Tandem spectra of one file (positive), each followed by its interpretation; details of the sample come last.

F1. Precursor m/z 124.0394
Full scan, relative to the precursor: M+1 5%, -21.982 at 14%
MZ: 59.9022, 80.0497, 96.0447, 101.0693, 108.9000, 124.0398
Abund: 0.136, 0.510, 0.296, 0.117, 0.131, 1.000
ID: Assigned ions: 96.0447 C5H6NO+, 80.0497 C5H6N+. Tentatively nicotinic acid, O=C(O)c1cccnc1 (C6H5NO2, [M+H]+). Class: Pyridines and derivatives. Elutes at 9.6 min. CE 35.
Ranked candidates for C6H5NO2 [M+H]+: nicotinic acid, O=C(O)c1cccnc1: 0.51; Isonicotinic acid, O=C(O)c1ccncc1: 0.20; something else: 0.29

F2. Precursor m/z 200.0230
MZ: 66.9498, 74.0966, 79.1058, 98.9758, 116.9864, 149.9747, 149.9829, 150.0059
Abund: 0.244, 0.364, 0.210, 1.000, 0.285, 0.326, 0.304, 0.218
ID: Likely inorganic or metal-containing ion. Elutes at 9.6 min. CE 35.

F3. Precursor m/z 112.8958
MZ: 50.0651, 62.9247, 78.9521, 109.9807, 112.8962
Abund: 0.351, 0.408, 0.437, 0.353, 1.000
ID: Likely inorganic or metal-containing ion. Elutes at 9.6 min. CE 35.

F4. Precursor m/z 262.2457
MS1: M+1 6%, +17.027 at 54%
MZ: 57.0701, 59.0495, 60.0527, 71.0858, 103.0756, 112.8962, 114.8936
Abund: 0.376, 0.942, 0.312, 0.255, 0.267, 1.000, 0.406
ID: C15H33O3+; most likely C15H32O3 as [M+H]+. No structure assigned. Class: Organooxygen compounds. The selected precursor is its M+1 isotope peak. Elutes at 9.6 min. CE 35.

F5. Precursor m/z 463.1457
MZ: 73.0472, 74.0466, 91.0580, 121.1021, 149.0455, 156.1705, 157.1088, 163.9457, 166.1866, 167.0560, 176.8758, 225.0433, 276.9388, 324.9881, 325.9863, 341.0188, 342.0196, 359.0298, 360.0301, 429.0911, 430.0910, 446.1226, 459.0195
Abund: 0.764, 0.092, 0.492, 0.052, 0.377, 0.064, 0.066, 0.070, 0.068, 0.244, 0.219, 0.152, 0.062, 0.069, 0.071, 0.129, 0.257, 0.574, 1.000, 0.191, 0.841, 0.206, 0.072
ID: Likely siloxane background ion. Elutes at 9.6 min. CE 35.

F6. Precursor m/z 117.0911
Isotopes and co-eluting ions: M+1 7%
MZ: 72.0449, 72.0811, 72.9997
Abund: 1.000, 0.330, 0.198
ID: C6H13O2+; most likely C6H12O2 as [M+H]+. No structure assigned. Some main peaks are unassigned, so the spectrum may be mixed. Elutes at 9.6 min. CE 35.

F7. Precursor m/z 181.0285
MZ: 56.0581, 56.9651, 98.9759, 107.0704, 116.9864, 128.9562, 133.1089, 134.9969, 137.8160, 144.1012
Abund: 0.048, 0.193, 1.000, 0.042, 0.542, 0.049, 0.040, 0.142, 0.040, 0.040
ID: Likely inorganic or metal-containing ion. Elutes at 9.6 min. CE 35.

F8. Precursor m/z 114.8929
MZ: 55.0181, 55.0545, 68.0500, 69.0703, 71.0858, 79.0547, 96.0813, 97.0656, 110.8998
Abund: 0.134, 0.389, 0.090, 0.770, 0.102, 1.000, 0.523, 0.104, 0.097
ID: No annotation. The spectrum may be mixed. Elutes at 9.6 min. CE 35.

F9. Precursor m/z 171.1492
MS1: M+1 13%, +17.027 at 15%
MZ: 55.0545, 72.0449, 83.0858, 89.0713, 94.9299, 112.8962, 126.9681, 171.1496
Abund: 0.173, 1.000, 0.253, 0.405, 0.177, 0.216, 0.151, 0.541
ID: Tentatively 3-Cyclohexyl-1,1-dimethylurea, CN(C)C(=O)NC1CCCCC1 (C9H18N2O, [M+H]+). Elutes at 9.6 min. CE 35.
Ranked candidates for C9H18N2O [M+H]+: 3-Cyclohexyl-1,1-dimethylurea, CN(C)C(=O)NC1CCCCC1: 0.60; N,N,4,4,6-pentamethyl-5,6-dihydro-1,3-oxazin-2-amine, CC1CC(C)(C)N=C(N(C)C)O1: 0.05; something else: 0.35

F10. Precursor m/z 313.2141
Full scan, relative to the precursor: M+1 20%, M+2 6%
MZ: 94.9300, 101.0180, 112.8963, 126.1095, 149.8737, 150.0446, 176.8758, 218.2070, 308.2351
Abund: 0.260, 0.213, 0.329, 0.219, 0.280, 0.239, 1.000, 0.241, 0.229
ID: The ion is C16H34KO3+. Another ion of the same compound would help confirm this. Some main peaks are unassigned, so the spectrum may be mixed. Elutes at 9.6 min. CE 35.

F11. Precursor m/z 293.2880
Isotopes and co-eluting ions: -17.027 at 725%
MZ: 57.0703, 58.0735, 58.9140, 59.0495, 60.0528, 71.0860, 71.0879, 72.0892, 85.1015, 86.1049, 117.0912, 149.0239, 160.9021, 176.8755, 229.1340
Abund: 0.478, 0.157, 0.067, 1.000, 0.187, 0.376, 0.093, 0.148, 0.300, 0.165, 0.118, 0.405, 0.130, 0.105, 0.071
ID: C16H38NO3+; most likely C16H34O3 as [M+NH4]+. No structure assigned. The selected precursor is its M+1 isotope peak. Elutes at 9.6 min. CE 35.

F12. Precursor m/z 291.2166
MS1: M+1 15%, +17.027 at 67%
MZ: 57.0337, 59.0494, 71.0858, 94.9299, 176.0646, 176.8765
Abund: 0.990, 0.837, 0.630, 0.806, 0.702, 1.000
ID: Fragment formulas: 71.0858 C5H11+, 59.0494 C3H7O+, 57.0337 C3H5O+. Best ion formula, uncertain: C15H31O5+. Some main peaks are unassigned, so the spectrum may be mixed. Elutes at 9.6 min. CE 35.

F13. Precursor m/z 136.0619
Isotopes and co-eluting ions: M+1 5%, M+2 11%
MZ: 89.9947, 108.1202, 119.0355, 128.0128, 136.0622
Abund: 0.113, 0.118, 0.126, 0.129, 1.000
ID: Best ion formula, uncertain: C5H6N5+. Elutes at 9.7 min. CE 35.

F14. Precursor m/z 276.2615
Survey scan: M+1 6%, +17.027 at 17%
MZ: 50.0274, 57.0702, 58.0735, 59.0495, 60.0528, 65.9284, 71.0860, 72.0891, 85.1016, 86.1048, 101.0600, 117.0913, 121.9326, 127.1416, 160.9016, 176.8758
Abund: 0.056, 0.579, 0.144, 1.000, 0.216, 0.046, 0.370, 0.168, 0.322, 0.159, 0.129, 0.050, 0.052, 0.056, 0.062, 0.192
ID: C16H35O3+; most likely C16H34O3 as [M+H]+. No structure assigned. The selected precursor is its M+1 isotope peak. Elutes at 9.7 min. CE 35.

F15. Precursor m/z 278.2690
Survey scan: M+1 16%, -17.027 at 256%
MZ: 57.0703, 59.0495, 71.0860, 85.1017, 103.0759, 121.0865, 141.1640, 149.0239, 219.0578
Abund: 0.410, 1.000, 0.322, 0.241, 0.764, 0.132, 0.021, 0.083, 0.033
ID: Fragments: 121.0865 C5H13O3+, 103.0759 C5H11O2+, 85.1017 C6H13+, 71.0860 C5H11+, 59.0495 C3H7O+, 57.0703 C4H9+. [M+NH4]+ of C15H32O3; a weak lead is 1-[2-(2-methoxyethoxy)ethoxy]decane, CCCCCCCCCCOCCOCCOC or something close to it. Class: Organooxygen compounds. Elutes at 9.7 min. CE 35.
Ranked candidates for C15H32O3 [M+NH4]+: 1-[2-(2-methoxyethoxy)ethoxy]decane, CCCCCCCCCCOCCOCCOC: 0.52; 2-(1-decoxypropan-2-yloxy)ethanol, CCCCCCCCCCOCC(C)OCCO: 0.04; something else: 0.44

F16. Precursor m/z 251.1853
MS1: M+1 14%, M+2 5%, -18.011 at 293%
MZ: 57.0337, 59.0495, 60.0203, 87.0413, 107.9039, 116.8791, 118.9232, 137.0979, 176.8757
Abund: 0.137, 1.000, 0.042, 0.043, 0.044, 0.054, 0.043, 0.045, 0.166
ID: Tentatively Tetrapropylene glycol, CC(O)COC(C)COC(C)COC(C)CO (C12H26O5, [M+H]+). Class: Organooxygen compounds. Elutes at 9.7 min. CE 35.
Ranked candidates for C12H26O5 [M+H]+: Tetrapropylene glycol, CC(O)COC(C)COC(C)COC(C)CO: 0.52; CC(O)COC(C)COCC(C)OCC(C)O: 0.06; 1-[2-[2-(2-hydroxypropoxy)propoxy]propoxy]propan-2-ol, CC(O)COCC(C)OCC(C)OCC(C)O: 0.05; CC(O)COCC(C)OC(C)COCC(C)O: 0.05; 3-[3-[3-(3-hydroxypropoxy)propoxy]propoxy]propan-1-ol, OCCCOCCCOCCCOCCCO: 0.05; something else: 0.27

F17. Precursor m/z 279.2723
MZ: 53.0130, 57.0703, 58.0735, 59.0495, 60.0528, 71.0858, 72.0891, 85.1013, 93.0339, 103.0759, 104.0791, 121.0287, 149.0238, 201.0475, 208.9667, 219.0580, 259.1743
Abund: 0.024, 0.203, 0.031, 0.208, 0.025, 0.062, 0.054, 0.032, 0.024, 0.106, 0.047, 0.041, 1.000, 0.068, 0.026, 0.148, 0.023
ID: The ion is C15H36NO3+. The selected precursor is its M+1 isotope peak. The spectrum may be mixed. Elutes at 9.7 min. CE 35.

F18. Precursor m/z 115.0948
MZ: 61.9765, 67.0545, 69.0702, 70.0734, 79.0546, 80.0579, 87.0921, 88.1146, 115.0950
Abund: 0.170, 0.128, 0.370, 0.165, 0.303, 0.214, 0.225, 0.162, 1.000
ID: The ion is C6H12NO+. The selected precursor is its M+1 isotope peak. The spectrum may be mixed. Elutes at 9.7 min. CE 35.

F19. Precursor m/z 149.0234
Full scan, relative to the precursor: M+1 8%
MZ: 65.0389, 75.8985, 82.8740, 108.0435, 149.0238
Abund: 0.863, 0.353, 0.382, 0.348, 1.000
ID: The ion is C8H5O3+. Possibly formed in the source. Elutes at 9.7 min. CE 35.

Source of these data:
Source: Vibrio cholerae
Instrument: Thermo Fusion Orbitrap
Study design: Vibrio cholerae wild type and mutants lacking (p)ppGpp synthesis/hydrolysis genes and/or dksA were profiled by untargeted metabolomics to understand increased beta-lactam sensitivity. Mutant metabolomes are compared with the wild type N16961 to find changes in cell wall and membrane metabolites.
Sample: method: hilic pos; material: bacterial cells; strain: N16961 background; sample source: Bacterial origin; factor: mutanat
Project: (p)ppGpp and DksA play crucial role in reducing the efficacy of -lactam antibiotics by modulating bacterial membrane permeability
